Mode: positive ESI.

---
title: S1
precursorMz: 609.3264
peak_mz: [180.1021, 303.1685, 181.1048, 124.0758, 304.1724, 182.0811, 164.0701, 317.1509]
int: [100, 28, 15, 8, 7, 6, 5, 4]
ann: ["C10H14NO2+", "C17H23N2O3+", null, "C7H10NO+", null, "C9H12NO3+", "C9H10NO2+", null]
Interpretation: Ion C33H45N4O7+, likely [M+H]+ of C33H44N4O7; structure open. Likely class: Tetrapyrroles and derivatives. Confidence 0.87. Retention 138 s.
Structure candidates for C33H44N4O7 [M+H]+, most likely first: CCC1=C(C)C(Cc2[nH]c(Cc3[nH]c(CC4NC(=O)C(C)=C4CCO)c(C)c3CCC(=O)O)c(CCC(=O)O)c2C)NC1=O: 0.30; CC=C1C(=O)NC(Cc2[nH]c(Cc3[nH]c(=CC4NC(=O)C(C)C4CC)c(=CO)c3CCC(=O)O)c(CCC(=O)O)c2C)C1C: 0.04; CCC1C(=O)NC(Cc2[nH]c(Cc3[nH]c(C=C4NC(=O)C(C)C4CC)c(C)c3CCC(=O)O)c(CCC(=O)O)c2C)C1=CO: 0.04; something else: 0.62

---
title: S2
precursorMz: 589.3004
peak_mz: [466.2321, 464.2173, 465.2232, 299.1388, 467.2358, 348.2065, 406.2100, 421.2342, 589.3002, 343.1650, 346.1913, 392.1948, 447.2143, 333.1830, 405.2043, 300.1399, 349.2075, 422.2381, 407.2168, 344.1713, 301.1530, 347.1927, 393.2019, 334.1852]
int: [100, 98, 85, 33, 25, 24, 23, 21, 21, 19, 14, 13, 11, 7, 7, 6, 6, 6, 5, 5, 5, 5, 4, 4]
ann: ["C26H32N3O5+", "C26H30N3O5+", "C26H31N3O5+•", "C17H19N2O3+", null, "C22H26N3O+", "C24H28N3O3+", "C22H33N2O6+", "C33H41N4O6+ precursor", "C19H23N2O4+", "C22H24N3O+", "C23H26N3O3+", null, null, "C26H29O4+", null, null, null, "C21H31N2O6+", null, "C17H21N2O3+", null, "C20H29N2O6+", null]
Interpretation: Ion C33H41N4O6+, likely [M+H]+ of C33H40N4O6; structure open. Likely class: Tetrapyrroles and derivatives. Confidence 0.87. Retention 142 s.
Structure candidates for C33H40N4O6 [M+H]+, most likely first: CC=C1C(=CC2=NC(=Cc3[nH]c(CC4NC(=O)C(CC)=C4C)c(C)c3CCC(=O)O)C(CCC(=O)O)=C2C)NC(=O)C1C (in silico): 0.13; something else: 0.87

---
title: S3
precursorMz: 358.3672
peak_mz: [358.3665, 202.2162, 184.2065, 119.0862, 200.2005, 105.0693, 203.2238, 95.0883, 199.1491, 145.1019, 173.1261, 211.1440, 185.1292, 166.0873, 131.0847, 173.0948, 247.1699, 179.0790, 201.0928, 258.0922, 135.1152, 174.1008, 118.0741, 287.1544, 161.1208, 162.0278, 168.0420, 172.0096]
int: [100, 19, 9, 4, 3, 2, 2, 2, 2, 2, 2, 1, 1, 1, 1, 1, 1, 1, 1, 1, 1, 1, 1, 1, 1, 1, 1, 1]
ann: ["C22H48NO2+ precursor", "C12H28NO+", "C12H26N+", null, "C12H26NO+", null, null, null, null, null, null, null, null, null, null, null, null, null, null, null, null, null, null, null, null, null, null, null]
Interpretation: Ion formula probably C22H48NO2+. Confidence 0.87. Retention 142 s.

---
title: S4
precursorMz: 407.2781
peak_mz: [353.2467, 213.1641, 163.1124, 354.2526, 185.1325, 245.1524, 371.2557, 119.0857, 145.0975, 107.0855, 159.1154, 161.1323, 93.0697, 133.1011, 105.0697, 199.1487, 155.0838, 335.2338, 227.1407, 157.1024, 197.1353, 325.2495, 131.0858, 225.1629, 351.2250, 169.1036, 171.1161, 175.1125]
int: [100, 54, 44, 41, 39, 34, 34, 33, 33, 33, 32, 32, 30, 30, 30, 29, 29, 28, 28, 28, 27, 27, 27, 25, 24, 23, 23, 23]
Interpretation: Ion formula C24H39O5+; adduct and structure open. Retention 143 s.

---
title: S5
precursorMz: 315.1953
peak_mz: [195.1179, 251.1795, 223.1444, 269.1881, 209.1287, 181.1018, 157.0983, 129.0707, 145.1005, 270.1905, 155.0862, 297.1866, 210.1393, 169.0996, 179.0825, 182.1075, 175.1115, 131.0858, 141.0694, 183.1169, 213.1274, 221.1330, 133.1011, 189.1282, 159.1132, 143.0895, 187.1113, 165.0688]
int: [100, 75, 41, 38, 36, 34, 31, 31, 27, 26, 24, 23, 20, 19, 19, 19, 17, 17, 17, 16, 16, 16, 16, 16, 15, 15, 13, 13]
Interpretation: Ion formula C20H27O3+; adduct and structure open. Retention 146 s.

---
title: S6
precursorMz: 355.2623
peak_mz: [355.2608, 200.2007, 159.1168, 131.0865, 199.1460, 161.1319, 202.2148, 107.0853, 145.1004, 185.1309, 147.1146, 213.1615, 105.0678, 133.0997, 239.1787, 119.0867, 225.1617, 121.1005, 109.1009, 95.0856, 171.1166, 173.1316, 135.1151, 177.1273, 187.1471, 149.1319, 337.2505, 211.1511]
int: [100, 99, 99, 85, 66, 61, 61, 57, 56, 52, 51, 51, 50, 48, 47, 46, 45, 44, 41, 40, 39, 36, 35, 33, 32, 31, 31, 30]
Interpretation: Ion formula C24H35O2+; adduct and structure open. This scan alone may not settle the call. Retention 147 s.

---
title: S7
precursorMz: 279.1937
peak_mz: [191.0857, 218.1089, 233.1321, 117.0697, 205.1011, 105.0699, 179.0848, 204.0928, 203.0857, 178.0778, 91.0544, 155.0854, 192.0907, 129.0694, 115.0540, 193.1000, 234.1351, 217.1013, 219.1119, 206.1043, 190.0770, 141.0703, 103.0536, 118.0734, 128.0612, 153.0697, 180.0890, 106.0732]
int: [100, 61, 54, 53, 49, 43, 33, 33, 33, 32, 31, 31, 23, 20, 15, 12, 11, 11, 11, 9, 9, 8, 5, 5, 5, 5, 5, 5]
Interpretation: Fragments with one fitting formula: 117.0697 C9H9+, 105.0699 C8H9+, 103.0536 C8H7+, 91.0544 C7H7+. Commonly read as 91.0544 (benzyl or tropylium), though other structures fit. No formula scored well. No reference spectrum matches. Retention 148 s.

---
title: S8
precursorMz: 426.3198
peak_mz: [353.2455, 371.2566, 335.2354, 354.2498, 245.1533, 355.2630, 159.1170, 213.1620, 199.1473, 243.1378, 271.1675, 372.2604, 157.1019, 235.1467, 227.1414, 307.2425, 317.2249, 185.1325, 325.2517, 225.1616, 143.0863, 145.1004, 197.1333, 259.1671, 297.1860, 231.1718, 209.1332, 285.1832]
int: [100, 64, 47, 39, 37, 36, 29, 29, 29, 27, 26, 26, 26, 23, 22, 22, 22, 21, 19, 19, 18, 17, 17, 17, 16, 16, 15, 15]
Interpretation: Ion formula C24H44NO5+; adduct and structure open. Much of the strong signal is not assigned to this ion. Retention 149 s.

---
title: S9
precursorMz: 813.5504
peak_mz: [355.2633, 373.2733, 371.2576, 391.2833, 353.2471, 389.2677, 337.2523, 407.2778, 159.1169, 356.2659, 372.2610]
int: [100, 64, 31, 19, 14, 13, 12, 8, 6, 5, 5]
ann: ["C24H35O2+", "C24H37O3+", "C24H35O3+", "C24H39O4+", "C24H33O2+", "C24H37O4+", "C24H33O+", "C24H39O5+", "C12H15+", null, null]
Interpretation: Ion formula probably C48H77O10+. This scan alone may not settle the call. Confidence 0.88. Retention 150 s.
Structure candidates for C24H38O5 [2M+H]+, most likely first: CC(CCC(=O)O)C1CCC2C3C(O)C(=O)C4CC(O)CCC4(C)C3CCC12C: 0.11; something else: 0.89

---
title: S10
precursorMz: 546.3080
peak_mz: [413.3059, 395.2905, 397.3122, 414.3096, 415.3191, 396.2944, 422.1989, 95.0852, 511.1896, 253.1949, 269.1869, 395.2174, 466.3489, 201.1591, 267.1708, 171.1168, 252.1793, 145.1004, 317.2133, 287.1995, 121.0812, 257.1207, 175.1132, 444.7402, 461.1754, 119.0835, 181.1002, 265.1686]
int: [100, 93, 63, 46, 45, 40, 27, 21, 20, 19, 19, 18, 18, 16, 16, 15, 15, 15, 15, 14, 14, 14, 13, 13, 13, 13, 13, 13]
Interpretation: Ion formula probably C27H48NO8S+. This ion alone may not settle the call. Retention 154 s.

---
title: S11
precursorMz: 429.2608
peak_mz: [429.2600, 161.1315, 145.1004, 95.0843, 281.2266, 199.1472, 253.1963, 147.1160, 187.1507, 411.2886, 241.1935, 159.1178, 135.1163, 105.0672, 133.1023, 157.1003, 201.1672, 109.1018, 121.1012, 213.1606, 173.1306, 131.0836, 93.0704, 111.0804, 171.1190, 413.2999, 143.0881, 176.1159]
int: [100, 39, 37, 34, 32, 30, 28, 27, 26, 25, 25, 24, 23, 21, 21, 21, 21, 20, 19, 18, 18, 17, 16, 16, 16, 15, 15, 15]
ann: ["C24H38NaO5+ precursor", "C12H17+", "C11H13+", null, "C21H29+", "C15H19+", null, "C11H15+", null, null, "C18H25+", null, "C10H15+", null, null, "C12H13+", null, "C8H13+", "C9H13+", null, null, null, "C7H9+", "C7H11O+", null, null, null, null]
Interpretation: Ion formula probably C24H38NaO5+. Confidence 0.55. Retention 155 s.

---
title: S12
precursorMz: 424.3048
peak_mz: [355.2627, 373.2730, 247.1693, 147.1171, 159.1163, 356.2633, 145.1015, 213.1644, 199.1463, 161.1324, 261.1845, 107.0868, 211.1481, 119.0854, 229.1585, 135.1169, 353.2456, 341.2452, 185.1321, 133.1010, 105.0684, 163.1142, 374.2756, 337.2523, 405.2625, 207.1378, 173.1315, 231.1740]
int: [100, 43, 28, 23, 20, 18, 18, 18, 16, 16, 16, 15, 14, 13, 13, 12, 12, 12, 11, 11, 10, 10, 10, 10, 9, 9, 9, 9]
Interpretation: Ion formula C24H42NO5+; adduct and structure open. Retention 155 s.

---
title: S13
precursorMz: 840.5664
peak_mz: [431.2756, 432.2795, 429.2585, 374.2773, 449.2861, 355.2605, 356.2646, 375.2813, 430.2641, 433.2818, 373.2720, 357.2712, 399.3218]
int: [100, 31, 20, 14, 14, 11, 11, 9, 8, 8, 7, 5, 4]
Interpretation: Ion formula C48H80NaO10+; adduct and structure open. What was isolated is the M+1 isotope of that ion. Confidence 0.92. Retention 160 s.

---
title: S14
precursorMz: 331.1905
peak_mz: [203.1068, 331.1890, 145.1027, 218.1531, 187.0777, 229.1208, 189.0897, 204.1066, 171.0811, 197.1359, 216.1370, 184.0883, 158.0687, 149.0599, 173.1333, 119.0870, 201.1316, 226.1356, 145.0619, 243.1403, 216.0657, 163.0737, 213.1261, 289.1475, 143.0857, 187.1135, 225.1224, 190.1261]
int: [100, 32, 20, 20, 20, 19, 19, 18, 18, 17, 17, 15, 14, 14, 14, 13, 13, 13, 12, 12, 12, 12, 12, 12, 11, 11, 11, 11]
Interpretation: Ion C20H27O4+, likely [M+H]+ of C20H26O4; structure open. Retention 160 s.

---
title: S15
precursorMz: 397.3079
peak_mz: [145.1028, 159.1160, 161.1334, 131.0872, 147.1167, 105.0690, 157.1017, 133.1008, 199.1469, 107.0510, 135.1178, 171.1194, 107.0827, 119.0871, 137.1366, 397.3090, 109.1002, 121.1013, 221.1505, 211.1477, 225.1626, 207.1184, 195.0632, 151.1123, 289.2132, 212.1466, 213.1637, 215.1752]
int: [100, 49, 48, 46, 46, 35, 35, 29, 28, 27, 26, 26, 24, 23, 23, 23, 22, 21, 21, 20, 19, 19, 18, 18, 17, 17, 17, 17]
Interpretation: Ion formula probably C27H41O2+. This scan alone may not settle the call. Retention 162 s.

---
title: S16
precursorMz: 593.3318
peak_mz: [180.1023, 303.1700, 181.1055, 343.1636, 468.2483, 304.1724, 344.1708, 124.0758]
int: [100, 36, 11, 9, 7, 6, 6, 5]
ann: ["C10H14NO2+", "C17H23N2O3+", null, "C19H23N2O4+", "C26H34N3O5+", null, null, "C7H10NO+"]
Interpretation: [M+H]+ of C33H44N4O6; best candidate, uncertain: Urobilinogen, CCC1=C(C)C(Cc2[nH]c(Cc3[nH]c(CC4NC(=O)C(C)=C4CC)c(C)c3CCC(=O)O)c(CCC(=O)O)c2C)NC1=O. Likely class: Tetrapyrroles and derivatives. Confidence 0.65. Retention 163 s.
Structure candidates for C33H44N4O6 [M+H]+, most likely first: Urobilinogen, CCC1=C(C)C(Cc2[nH]c(Cc3[nH]c(CC4NC(=O)C(C)=C4CC)c(C)c3CCC(=O)O)c(CCC(=O)O)c2C)NC1=O: 0.65; CCC1=C(C)C(Cc2[nH]c(Cc3[nH]c(CC4NC(=O)C(CC)=C4C)c(C)c3CCC(=O)O)c(CCC(=O)O)c2C)NC1=O: 0.06; something else: 0.29

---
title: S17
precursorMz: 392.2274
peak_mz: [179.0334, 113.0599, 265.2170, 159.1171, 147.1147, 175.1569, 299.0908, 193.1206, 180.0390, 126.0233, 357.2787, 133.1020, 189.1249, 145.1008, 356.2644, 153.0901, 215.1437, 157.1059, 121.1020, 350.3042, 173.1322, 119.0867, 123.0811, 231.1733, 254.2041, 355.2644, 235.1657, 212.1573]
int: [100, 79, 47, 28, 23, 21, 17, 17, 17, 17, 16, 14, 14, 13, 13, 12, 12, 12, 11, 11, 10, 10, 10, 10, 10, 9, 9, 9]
ann: ["C9H7O4+", "C6H9O2+", null, "C12H15+", null, null, null, null, null, null, null, null, null, "C11H13+", null, "C9H13O2+", null, null, null, null, "C13H17+", null, "C8H11O+", "C16H23O+", null, null, null, null]
Interpretation: Ion formula probably C18H34NO8+. Confidence 0.54. Retention 163 s.

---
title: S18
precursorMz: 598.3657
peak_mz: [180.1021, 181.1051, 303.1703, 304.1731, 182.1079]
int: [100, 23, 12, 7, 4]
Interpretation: Candidate ion formulas, none certain: C28H53N3NaO9+, score 0.30. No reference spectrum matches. Retention 168 s.

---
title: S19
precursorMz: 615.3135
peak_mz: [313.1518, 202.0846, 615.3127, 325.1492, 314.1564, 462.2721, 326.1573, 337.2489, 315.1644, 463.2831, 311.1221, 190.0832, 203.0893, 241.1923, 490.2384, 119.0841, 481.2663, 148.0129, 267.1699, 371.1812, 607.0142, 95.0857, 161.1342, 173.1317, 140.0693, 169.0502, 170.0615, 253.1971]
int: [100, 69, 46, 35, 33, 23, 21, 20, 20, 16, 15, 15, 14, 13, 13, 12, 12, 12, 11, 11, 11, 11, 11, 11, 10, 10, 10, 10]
ann: ["C16H22N2NaO3+", "C10H10N4O+•", "C33H44N4NaO6+ precursor", "C14H21N4O5+", null, null, "C14H25NNaO6+", null, null, null, "C14H19N2O6+", "C9H13NNaO2+", null, null, null, null, "C26H38N2NaO5+", null, "C14H23N2O3+", "C20H28NaO5+", null, "C7H11+", null, "C13H17+", null, "C9H5N4+", null, null]
Interpretation: Ion C33H44N4NaO6+, likely [M+Na]+ of C33H44N4O6; structure open. Likely class: Tetrapyrroles and derivatives. Confidence 0.76. Retention 169 s.
Structure candidates for C33H44N4O6 [M+Na]+, most likely first: Urobilinogen, CCC1=C(C)C(Cc2[nH]c(Cc3[nH]c(CC4NC(=O)C(C)=C4CC)c(C)c3CCC(=O)O)c(CCC(=O)O)c2C)NC1=O: 0.47; CCC1=C(C)C(Cc2[nH]c(Cc3[nH]c(CC4NC(=O)C(CC)=C4C)c(C)c3CCC(=O)O)c(CCC(=O)O)c2C)NC1=O: 0.04; something else: 0.49

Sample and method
Organism: Mus musculus
Instrument: impact
Genotype: ApoE knockout
Material: feces
Project: ApoE-Knockout Mice Hypoxia Antibiotics
Accession: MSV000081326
